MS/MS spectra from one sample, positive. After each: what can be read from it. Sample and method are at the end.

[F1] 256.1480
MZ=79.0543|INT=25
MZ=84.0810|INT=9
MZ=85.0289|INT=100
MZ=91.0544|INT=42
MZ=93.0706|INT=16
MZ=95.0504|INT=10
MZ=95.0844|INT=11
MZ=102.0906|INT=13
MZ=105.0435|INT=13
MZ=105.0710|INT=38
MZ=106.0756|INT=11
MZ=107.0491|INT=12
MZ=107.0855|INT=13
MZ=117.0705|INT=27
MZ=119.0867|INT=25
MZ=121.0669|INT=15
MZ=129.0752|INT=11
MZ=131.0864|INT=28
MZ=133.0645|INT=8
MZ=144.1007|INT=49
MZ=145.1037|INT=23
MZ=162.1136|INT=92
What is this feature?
By mass alone: 119.0867 C9H11+, 107.0855 C8H11+, 105.0710 C8H9+, 95.0504 C6H7O+, 93.0706 C7H9+, 91.0544 C7H7+, 84.0810 C5H10N+, 79.0543 C6H7+. Possible markers: 91.0544 (benzyl or tropylium). No formula scored well. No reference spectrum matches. Observed at 4.4 min.

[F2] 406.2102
MZ=83.0853|INT=13 C6H11+
MZ=95.0496|INT=22 C6H7O+
MZ=97.1004|INT=14 C7H13+
MZ=105.0701|INT=10 C8H9+
MZ=107.0857|INT=27 C8H11+
MZ=121.1015|INT=14 C9H13+
MZ=123.0812|INT=12 C8H11O+
MZ=125.0962|INT=18 C8H13O+
MZ=131.0858|INT=81 C10H11+
MZ=132.0888|INT=10
MZ=143.0736|INT=12
MZ=149.0968|INT=100 C10H13O+
MZ=150.1017|INT=15
MZ=157.0871|INT=17 C8H13O3+
MZ=175.0995|INT=12
MZ=199.0978|INT=19 C10H15O4+
MZ=217.1100|INT=12
MZ=217.1467|INT=13
MZ=227.1293|INT=34 C12H19O4+
MZ=231.1212|INT=17 C11H19O5+
MZ=245.1426|INT=14
MZ=373.2220|INT=15
Which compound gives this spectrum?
C18H32NO9+; most likely C18H28O9 as [M+NH4]+. No structure assigned. Estimated probability 0.73. Observed at 4.4 min.

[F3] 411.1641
MZ=95.0856|INT=14 C7H11+
MZ=107.0857|INT=47 C8H11+
MZ=111.0794|INT=15
MZ=125.0960|INT=24 C8H13O+
MZ=131.0854|INT=43 C10H11+
MZ=133.1027|INT=14
MZ=149.0966|INT=72 C10H13O+
MZ=157.0860|INT=19 C8H13O3+
MZ=163.1142|INT=20
MZ=171.1022|INT=19 C9H15O3+
MZ=177.1277|INT=14 C12H17O+
MZ=189.0889|INT=14 C10H14NaO2+
MZ=227.1284|INT=15 C12H19O4+
MZ=231.1034|INT=29
MZ=245.1408|INT=16
MZ=291.1239|INT=53 C16H19O5+
MZ=292.1245|INT=18
MZ=351.1428|INT=100 C16H24NaO7+ loss of C2H4O2
MZ=352.1480|INT=28
MZ=373.2206|INT=21
MZ=409.2538|INT=39
MZ=411.1635|INT=80 precursor
What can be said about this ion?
C18H28NaO9+; most likely C18H28O9 as [M+Na]+. No structure assigned. Estimated probability 0.90. Observed at 4.4 min.

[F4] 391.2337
MZ=83.0862|INT=74 C6H11+
MZ=93.0702|INT=19 C7H9+
MZ=95.0500|INT=20 C6H7O+
MZ=97.1002|INT=56 C7H13+
MZ=107.0850|INT=31 C8H11+
MZ=111.0807|INT=45 C7H11O+
MZ=125.0967|INT=97 C8H13O+
MZ=129.0928|INT=28
MZ=139.0764|INT=21 C8H11O2+
MZ=157.0874|INT=58
MZ=171.1031|INT=52
MZ=175.0963|INT=50 C8H15O4+
MZ=189.1150|INT=70
MZ=203.1296|INT=49
MZ=213.1135|INT=45 C11H17O4+
MZ=217.1454|INT=71 C11H21O4+
MZ=227.1302|INT=59
MZ=231.1261|INT=68
MZ=245.1407|INT=100
MZ=355.2119|INT=28 C19H31O6+ loss of 2 H2O
MZ=373.2233|INT=95 C19H33O7+ loss of H2O
MZ=389.1956|INT=31
Best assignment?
Tentative composition C19H35O8+. Estimated probability 0.58. Observed at 4.4 min.

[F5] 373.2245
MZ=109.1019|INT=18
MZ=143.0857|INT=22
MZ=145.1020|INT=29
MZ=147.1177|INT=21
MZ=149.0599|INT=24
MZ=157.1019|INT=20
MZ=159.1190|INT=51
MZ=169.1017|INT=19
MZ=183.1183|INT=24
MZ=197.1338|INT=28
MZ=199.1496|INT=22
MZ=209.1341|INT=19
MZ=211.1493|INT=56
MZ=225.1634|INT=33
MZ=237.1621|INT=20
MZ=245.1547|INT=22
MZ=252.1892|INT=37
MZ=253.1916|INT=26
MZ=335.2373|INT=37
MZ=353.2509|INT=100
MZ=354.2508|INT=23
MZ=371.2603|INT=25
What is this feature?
By mass alone: 169.1017 C13H13+, 157.1019 C12H13+, 147.1177 C11H15+, 145.1020 C11H13+, 143.0857 C11H11+, 109.1019 C8H13+. No formula scored well. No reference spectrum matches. Observed at 4.5 min.

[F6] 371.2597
MZ=93.0701|INT=29 C7H9+
MZ=95.0864|INT=22 C7H11+
MZ=119.0865|INT=32 C9H11+
MZ=133.1013|INT=30 C10H13+
MZ=145.1017|INT=41 C11H13+
MZ=147.1174|INT=26 C11H15+
MZ=149.0618|INT=21
MZ=157.1022|INT=27 C12H13+
MZ=159.1172|INT=69 C12H15+
MZ=169.1031|INT=23
MZ=183.1167|INT=23 C14H15+
MZ=197.1337|INT=35 C15H17+
MZ=199.1479|INT=21 C15H19+
MZ=211.1496|INT=63 C16H19+
MZ=225.1655|INT=26 C17H21+
MZ=227.1459|INT=22
MZ=237.1647|INT=21 C18H21+
MZ=252.1874|INT=51
MZ=335.2378|INT=47 C24H31O+ loss of 2 H2O
MZ=353.2481|INT=100 C24H33O2+ loss of H2O
MZ=354.2536|INT=27
MZ=371.2606|INT=37 precursor
Identity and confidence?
Composition C24H35O3+; not identified further. Likely class: Steroids and steroid derivatives. This scan alone may not settle the call. Estimated probability 0.98. Observed at 4.5 min.

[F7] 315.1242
MZ=105.0335|INT=37 C7H5O+
MZ=106.0372|INT=3
MZ=149.0602|INT=100 C9H9O2+
MZ=150.0639|INT=10
What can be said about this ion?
Tentatively Diethylene glycol dibenzoate, O=C(OCCOCCOC(=O)c1ccccc1)c1ccccc1 (C18H18O5, [M+H]+). Estimated probability 0.56. Observed at 4.5 min.
Candidates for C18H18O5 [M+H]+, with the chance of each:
- Diethylene glycol dibenzoate, O=C(OCCOCCOC(=O)c1ccccc1)c1ccccc1: 56%
- other: 44%

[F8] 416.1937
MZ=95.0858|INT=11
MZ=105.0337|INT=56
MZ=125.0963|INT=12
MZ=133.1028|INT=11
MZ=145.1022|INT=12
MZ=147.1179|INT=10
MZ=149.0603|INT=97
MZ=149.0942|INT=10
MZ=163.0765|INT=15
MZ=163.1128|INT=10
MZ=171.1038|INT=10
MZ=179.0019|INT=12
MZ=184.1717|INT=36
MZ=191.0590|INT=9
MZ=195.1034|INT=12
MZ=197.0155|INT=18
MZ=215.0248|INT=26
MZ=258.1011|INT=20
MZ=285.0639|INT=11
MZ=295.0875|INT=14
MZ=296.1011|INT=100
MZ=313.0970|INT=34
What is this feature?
Tentative composition C19H30NO9+. Observed at 4.5 min.

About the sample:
Sample origin: Homo sapiens
Acquired on: maXis
Preparation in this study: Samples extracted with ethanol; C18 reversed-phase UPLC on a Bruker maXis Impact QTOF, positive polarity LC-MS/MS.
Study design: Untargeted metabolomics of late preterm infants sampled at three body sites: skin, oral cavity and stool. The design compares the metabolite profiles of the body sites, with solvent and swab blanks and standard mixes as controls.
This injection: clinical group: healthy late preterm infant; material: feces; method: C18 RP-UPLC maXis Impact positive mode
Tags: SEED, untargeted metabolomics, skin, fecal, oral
